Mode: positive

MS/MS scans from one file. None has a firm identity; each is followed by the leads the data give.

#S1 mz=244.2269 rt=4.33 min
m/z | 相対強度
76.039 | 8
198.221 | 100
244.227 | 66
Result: Tentatively 2-(dodecylamino)acetic acid, CCCCCCCCCCCCNCC(=O)O or a related isomer (C14H29NO2, [M+H]+). Class: Carboxylic acids and derivatives.
Peaks:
- m/z 244.227 C14H30NO2+ precursor
- m/z 198.221 C13H28N+
- m/z 76.039 C2H6NO2+
Candidates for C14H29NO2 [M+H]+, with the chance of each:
- 2-(dodecylamino)acetic acid, CCCCCCCCCCCCNCC(=O)O: 0.63
- other: 0.37

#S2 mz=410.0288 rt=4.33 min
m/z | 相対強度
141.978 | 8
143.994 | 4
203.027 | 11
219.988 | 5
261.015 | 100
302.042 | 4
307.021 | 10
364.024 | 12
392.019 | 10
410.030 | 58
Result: Tentative formulas, best first: C10H17N3NaO9S2+ (score 0.19, explains 100%). Mass differences fit H2O to 392.019, CH2O2 to 364.024.

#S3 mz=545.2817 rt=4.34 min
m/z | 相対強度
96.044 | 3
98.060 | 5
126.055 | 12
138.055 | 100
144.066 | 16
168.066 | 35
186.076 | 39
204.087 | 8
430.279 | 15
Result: C22H46N2O11P+; most likely C22H42NO11P as [M+NH4]+. No structure assigned.
Peaks:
- m/z 204.087 C8H14NO5+
- m/z 186.076 C8H12NO4+
- m/z 168.066 C8H10NO3+
- m/z 144.066 C6H10NO3+
- m/z 138.055 C7H8NO2+
- m/z 126.055 C6H8NO2+
- m/z 98.060 C5H8NO+
Candidates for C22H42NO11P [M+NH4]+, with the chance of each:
- CCCCCCCCCCCC(O)CC(=O)OC1C(O)C(CO)OC(OP(=O)(O)O)C1NC(C)=O: 0.28
- other: 0.72

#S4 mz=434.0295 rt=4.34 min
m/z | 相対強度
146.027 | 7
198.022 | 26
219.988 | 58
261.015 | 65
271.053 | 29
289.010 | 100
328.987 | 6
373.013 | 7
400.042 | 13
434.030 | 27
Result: C18H16N3O4S3+; most likely C18H15N3O4S3 as [M+H]+. No structure assigned.
Peaks:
- m/z 434.030 C18H16N3O4S3+ precursor
- m/z 400.042 C18H14N3O4S2+
- m/z 373.013 C17H13N2O2S3+
- m/z 328.987 C15H9N2OS3+
- m/z 289.010 C13H9N2O2S2+
- m/z 271.053 C14H11N2O2S+
- m/z 261.015 C12H9N2OS2+
- m/z 219.988 C10H6NOS2+
- m/z 198.022 C8H8NO3S+
- m/z 146.027 C5H8NO2S+
Candidates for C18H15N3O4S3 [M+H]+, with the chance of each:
- O=C(O)C1CSC(CC(=O)C2CSC(c3csc(-c4ccccc4O)n3)=N2)=N1 (in silico): 0.16
- other: 0.84

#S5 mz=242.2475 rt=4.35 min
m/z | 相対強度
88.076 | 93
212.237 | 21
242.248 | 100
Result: Best ion formula, uncertain: C15H32NO+. Possibly formed in the source.
Peaks:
- m/z 242.248 C15H32NO+ precursor
- m/z 212.237 C14H30N+
- m/z 88.076 C4H10NO+

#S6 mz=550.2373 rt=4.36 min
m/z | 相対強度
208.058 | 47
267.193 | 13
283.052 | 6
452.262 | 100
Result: Best ion formula, uncertain: C22H42NNaO11P+. Another ion of the same compound would help confirm this.
Peaks:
- m/z 452.262 C22H39NNaO7+
- m/z 267.193 C14H28NaO3+
- m/z 208.058 C8H11NNaO4+

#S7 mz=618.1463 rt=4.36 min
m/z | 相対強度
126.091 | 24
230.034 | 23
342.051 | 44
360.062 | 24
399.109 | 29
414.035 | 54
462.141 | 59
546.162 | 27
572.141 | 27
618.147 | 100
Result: Tentative formulas, best first: C20H34N3O15P2+ (score 0.82, explains 100%). Top candidate: [M+H]+ of C20H33N3O15P2. If C20H34N3O15P2+: peaks explained: 572.141 C19H32N3O13P2+, 546.162 C18H34N3O12P2+, 462.141 C14H30N3O10P2+, 414.035 C12H18NO11P2+, 230.034 C5H14NO5P2+, 126.091 C7H12NO+. Mass differences fit CH2O2 to 572.141.

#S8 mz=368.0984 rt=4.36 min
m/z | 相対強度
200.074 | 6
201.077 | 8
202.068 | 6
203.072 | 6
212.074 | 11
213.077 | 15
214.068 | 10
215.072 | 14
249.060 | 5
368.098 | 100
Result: Tentative formulas, best first: C17H22NO4S2+ (score 0.45, explains 87%).

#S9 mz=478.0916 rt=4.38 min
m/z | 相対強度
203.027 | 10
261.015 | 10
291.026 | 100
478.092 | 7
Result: C21H24N3O4S3+; most likely C21H23N3O4S3 as [M+H]+. No structure assigned. Class: Carboxylic acids and derivatives.
Peaks:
- m/z 478.092 C21H24N3O4S3+ precursor
- m/z 291.026 C13H11N2O2S2+
- m/z 261.015 C12H9N2OS2+
- m/z 203.027 C10H7N2OS+
Candidates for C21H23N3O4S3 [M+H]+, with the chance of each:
- CC1(C(=O)O)CSC(C(C)(C)C(O)C2CSC(c3csc(-c4ccccc4O)n3)=N2)=N1: 0.23
- other: 0.77

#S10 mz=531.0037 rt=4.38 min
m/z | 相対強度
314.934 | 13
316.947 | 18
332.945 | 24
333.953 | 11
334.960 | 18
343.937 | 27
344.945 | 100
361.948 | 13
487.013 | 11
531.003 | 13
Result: Reads as inorganic or metal-containing ion.

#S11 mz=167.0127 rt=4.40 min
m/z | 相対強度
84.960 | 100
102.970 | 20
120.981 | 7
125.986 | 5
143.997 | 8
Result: Probably not a sample metabolite as such: calcium adduct ion, CaC5H7N2O2+.

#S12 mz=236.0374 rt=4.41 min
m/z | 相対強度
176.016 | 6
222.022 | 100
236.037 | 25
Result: C11H10NO3S+; most likely C11H9NO3S as [M+H]+. No structure assigned.
Peaks:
- m/z 236.037 C11H10NO3S+ precursor
- m/z 222.022 C10H8NO3S+
- m/z 176.016 C9H6NOS+
Candidates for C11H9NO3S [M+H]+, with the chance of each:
- methyl 2-(2-hydroxyphenyl)-thiazole-4-carboxylate, COC(=O)c1csc(-c2ccccc2O)n1: 0.20
- methyl 5-hydroxy-2-phenyl-1,3-thiazole-4-carboxylate, COC(=O)c1nc(-c2ccccc2)sc1O: 0.03
- other: 0.77

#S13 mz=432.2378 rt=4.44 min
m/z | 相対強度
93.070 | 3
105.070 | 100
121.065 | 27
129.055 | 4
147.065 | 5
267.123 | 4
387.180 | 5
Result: Best ion formula, uncertain: C24H34NO6+.
Peaks:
- m/z 387.180 C22H27O6+
- m/z 147.065 C6H11O4+
- m/z 121.065 C8H9O+
- m/z 105.070 C8H9+

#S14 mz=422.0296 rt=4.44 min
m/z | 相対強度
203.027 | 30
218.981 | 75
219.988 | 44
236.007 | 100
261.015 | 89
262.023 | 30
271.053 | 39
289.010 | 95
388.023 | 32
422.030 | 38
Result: Best ion formula, uncertain: C17H16N3O4S3+.
Peaks:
- m/z 422.030 C17H16N3O4S3+ precursor
- m/z 289.010 C13H9N2O2S2+
- m/z 271.053 C14H11N2O2S+
- m/z 262.023 C12H10N2OS2+•
- m/z 261.015 C12H9N2OS2+
- m/z 236.007 C10H8N2OS2+•
- m/z 219.988 C10H6NOS2+
- m/z 203.027 C10H7N2OS+

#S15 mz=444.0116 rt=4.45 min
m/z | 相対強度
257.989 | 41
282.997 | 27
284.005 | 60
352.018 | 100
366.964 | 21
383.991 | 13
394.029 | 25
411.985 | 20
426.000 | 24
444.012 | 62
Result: Tentative formulas, best first: C17H19BrNO6S+ (score 0.48, explains 98%). Mass differences fit H2O to 426.000, CH4O to 411.985, C2H4O2 to 383.991.

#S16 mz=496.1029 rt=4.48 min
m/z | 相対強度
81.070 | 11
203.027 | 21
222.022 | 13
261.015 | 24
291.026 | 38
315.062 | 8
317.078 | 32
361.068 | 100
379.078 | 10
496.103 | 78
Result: Best ion formula, uncertain: C21H26N3O5S3+.
Peaks:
- m/z 496.103 C21H26N3O5S3+ precursor
- m/z 379.078 C17H19N2O4S2+
- m/z 361.068 C17H17N2O3S2+
- m/z 317.078 C16H17N2OS2+
- m/z 315.062 C16H15N2OS2+
- m/z 291.026 C13H11N2O2S2+
- m/z 261.015 C12H9N2OS2+
- m/z 222.022 C10H8NO3S+
- m/z 203.027 C10H7N2OS+
- m/z 81.070 C6H9+

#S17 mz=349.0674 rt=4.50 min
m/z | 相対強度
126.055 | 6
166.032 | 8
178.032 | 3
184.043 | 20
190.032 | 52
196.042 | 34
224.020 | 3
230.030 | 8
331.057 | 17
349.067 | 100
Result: Best ion formula, uncertain: C16H17N2O3S2+.
Peaks:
- m/z 349.067 C16H17N2O3S2+ precursor
- m/z 331.057 C16H15N2O2S2+
- m/z 230.030 C9H12NO2S2+
- m/z 224.020 C10H10NOS2+
- m/z 196.042 C9H10NO2S+
- m/z 190.032 C10H8NOS+
- m/z 184.043 C8H10NO2S+
- m/z 178.032 C9H8NOS+
- m/z 166.032 C8H8NOS+
- m/z 126.055 C6H8NO2+

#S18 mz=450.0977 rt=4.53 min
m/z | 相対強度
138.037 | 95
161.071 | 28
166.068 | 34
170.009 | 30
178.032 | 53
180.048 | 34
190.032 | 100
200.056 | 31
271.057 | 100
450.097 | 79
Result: Best ion formula, uncertain: C20H24N3O3S3+.
Peaks:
- m/z 450.097 C20H24N3O3S3+ precursor
- m/z 200.056 C9H14NS2+
- m/z 190.032 C10H8NOS+
- m/z 180.048 C9H10NOS+
- m/z 178.032 C9H8NOS+
- m/z 170.009 C7H8NS2+
- m/z 166.068 C9H12NS+
- m/z 161.071 C9H9N2O+
- m/z 138.037 C7H8NS+

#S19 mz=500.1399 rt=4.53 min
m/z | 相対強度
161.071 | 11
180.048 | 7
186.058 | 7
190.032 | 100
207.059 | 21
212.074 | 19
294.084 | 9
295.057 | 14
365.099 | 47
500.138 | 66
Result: No annotation.

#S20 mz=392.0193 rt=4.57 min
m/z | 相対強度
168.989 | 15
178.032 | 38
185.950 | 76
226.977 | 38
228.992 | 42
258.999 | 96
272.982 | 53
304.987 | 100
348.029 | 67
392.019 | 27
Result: Best ion formula, uncertain: C16H14N3O3S3+.
Peaks:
- m/z 392.019 C16H14N3O3S3+ precursor
- m/z 348.029 C15H14N3OS3+
- m/z 304.987 C13H9N2OS3+
- m/z 272.982 C9H9N2O2S3+
- m/z 258.999 C12H7N2OS2+
- m/z 228.992 C8H9N2S3+
- m/z 226.977 C8H7N2S3+
- m/z 178.032 C9H8NOS+
- m/z 168.989 C6H5N2S2+
Candidates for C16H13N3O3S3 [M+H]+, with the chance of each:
- O=C(O)C1CSC(c2csc(C3CSC(c4ccccc4O)=N3)n2)=N1 (in silico): 0.18
- other: 0.82

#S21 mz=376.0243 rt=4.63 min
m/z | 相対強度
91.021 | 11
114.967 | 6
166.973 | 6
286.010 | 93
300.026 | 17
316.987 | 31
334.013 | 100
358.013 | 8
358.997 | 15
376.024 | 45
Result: Best ion formula, uncertain: C16H14N3O2S3+.
Peaks:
- m/z 376.024 C16H14N3O2S3+ precursor
- m/z 358.997 C16H11N2O2S3+
- m/z 358.013 C16H12N3OS3+
- m/z 334.013 C14H12N3OS3+
- m/z 316.987 C14H9N2OS3+
- m/z 300.026 C14H10N3OS2+
- m/z 286.010 C13H8N3OS2+
- m/z 114.967 C4H3S2+
- m/z 91.021 C3H7OS+

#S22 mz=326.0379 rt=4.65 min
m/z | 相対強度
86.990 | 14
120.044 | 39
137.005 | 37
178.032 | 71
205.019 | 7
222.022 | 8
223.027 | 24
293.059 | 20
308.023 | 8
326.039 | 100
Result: No confident match or formula.

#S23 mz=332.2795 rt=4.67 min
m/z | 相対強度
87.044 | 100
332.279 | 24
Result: Best ion formula, uncertain: C18H38NO4+.
Peaks:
- m/z 332.279 C18H38NO4+ precursor
- m/z 87.044 C4H7O2+

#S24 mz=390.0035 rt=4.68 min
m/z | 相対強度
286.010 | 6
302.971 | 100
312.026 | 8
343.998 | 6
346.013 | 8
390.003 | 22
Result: Tentative formulas, best first: C15H13KNO7S+ (score 0.16, explains 100%).

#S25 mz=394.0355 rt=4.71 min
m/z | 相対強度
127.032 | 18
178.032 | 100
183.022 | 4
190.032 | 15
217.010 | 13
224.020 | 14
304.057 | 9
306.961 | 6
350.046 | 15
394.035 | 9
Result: C16H16N3O3S3+; most likely C16H15N3O3S3 as [M+H]+. No structure assigned.
Peaks:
- m/z 394.035 C16H16N3O3S3+ precursor
- m/z 350.046 C15H16N3OS3+
- m/z 304.057 C14H14N3OS2+
- m/z 224.020 C10H10NOS2+
- m/z 190.032 C10H8NOS+
- m/z 178.032 C9H8NOS+
- m/z 127.032 C5H7N2S+

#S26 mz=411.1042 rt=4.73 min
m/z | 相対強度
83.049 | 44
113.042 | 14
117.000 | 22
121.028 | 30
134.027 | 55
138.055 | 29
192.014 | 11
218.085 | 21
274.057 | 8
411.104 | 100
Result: Best ion formula, uncertain: C18H23N2O5S2+.
Peaks:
- m/z 411.104 C18H23N2O5S2+ precursor
- m/z 274.057 C11H16NO3S2+
- m/z 218.085 C9H16NO3S+
- m/z 192.014 C6H10NO2S2+
- m/z 138.055 C7H8NO2+
- m/z 134.027 C4H8NO2S+
- m/z 121.028 C7H5O2+
- m/z 117.000 C4H5O2S+
- m/z 113.042 C6H9S+
- m/z 83.049 C5H7O+

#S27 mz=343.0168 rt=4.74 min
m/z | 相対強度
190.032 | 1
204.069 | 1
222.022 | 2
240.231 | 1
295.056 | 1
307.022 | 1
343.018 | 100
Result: C14H12N2NaO3S2+; most likely C14H12N2O3S2 as [M+Na]+. No structure assigned. Class: Carboxylic acids and derivatives. Another ion of the same compound would help confirm this.
Peaks:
- m/z 343.018 C14H12N2NaO3S2+ precursor
- m/z 222.022 C10H8NO3S+
- m/z 190.032 C10H8NOS+

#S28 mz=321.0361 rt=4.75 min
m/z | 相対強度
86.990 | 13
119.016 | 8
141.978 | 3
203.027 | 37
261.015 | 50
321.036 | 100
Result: Tentatively COC(=O)C1CSC(c2csc(-c3ccccc3O)n2)=N1 (C14H12N2O3S2, [M+H]+). Class: Carboxylic acids and derivatives.
Peaks:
- m/z 321.036 C14H13N2O3S2+ precursor
- m/z 261.015 C12H9N2OS2+
- m/z 203.027 C10H7N2OS+
- m/z 141.978 C5H4NS2+
- m/z 119.016 C4H7O2S+
- m/z 86.990 C3H3OS+
Candidates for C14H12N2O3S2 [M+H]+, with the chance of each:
- COC(=O)C1CSC(c2csc(-c3ccccc3O)n2)=N1: 0.51
- COC(=O)C1CSC(C=Cc2nc3ccc(O)cc3s2)=N1: 0.05
- other: 0.44

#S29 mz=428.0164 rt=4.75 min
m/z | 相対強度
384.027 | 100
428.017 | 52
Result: Best ion formula, uncertain: C17H15N3NaO3S3+. Another ion of the same compound would help confirm this.
Peaks:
- m/z 428.017 C17H15N3NaO3S3+ precursor
- m/z 384.027 C16H15N3NaOS3+

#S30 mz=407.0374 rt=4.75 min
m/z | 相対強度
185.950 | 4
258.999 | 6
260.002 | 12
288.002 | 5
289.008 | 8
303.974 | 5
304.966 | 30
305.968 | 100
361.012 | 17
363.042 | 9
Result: Best ion formula, uncertain: C17H16N3O3S3+. The selected precursor is its M+1 isotope peak.

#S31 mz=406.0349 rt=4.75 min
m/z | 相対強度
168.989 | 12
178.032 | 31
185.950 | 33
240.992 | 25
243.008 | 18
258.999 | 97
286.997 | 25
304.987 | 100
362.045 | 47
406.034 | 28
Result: C17H16N3O3S3+; most likely C17H15N3O3S3 as [M+H]+. No structure assigned.
Peaks:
- m/z 406.034 C17H16N3O3S3+ precursor
- m/z 362.045 C16H16N3OS3+
- m/z 304.987 C13H9N2OS3+
- m/z 286.997 C10H11N2O2S3+
- m/z 258.999 C12H7N2OS2+
- m/z 243.008 C9H11N2S3+
- m/z 240.992 C9H9N2S3+
- m/z 178.032 C9H8NOS+
- m/z 168.989 C6H5N2S2+
Candidates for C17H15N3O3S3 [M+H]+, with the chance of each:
- CC1(C(=O)O)CSC(c2csc(C3CSC(c4ccccc4O)=N3)n2)=N1 (in silico): 0.22
- other: 0.78

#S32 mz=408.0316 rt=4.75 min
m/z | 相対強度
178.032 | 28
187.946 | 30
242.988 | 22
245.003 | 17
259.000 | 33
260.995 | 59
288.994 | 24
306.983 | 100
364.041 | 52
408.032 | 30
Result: Best ion formula, uncertain: C17H16N3O3S3+. The selected precursor is its M+2 isotope peak.

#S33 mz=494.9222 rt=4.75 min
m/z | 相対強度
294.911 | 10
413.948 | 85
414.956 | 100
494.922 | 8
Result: Reads as inorganic or metal-containing ion.

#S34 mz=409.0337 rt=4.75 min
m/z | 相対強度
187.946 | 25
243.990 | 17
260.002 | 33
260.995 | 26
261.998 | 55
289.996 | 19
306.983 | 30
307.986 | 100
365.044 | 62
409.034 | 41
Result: Probably not a sample metabolite as such: iron adduct ion, FeC9H23NO11S+.
